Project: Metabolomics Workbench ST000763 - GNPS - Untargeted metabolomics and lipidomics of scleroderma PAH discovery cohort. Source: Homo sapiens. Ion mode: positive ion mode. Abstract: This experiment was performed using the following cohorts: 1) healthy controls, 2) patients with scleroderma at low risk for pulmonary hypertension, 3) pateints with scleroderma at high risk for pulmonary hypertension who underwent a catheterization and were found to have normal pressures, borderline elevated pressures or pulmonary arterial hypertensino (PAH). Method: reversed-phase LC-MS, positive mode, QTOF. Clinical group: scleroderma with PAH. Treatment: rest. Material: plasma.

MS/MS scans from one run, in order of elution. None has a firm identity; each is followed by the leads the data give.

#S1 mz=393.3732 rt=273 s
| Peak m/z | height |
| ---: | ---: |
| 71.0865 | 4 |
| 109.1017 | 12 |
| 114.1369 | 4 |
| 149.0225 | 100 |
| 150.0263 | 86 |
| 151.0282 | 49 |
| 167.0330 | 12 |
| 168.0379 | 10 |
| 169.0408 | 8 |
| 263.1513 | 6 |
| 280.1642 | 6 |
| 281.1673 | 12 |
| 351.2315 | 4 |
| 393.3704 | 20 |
Tentative composition C26H49O2+. Another ion of the same compound would help confirm this. Some main peaks are unassigned, so the spectrum may be mixed.

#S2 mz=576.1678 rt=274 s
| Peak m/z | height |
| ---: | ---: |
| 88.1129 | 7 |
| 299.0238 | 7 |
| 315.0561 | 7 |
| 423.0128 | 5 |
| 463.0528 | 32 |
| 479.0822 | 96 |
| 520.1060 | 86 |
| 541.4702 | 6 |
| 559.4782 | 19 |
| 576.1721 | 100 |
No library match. No formula scored well. Precursor loses C4H8 to 520.1060. Low-mass fragments fit 88.1129 C5H14N+.

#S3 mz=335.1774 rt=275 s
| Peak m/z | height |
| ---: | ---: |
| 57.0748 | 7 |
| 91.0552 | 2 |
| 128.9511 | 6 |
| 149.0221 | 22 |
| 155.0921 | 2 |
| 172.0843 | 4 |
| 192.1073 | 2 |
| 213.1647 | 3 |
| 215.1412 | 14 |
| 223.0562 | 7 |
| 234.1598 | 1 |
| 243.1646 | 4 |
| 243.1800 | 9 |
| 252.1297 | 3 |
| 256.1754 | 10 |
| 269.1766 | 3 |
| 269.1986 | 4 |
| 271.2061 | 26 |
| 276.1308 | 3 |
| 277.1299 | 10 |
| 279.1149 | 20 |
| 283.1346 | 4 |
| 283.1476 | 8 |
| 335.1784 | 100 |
Tentative composition C26H23+. May be an in-source fragment.
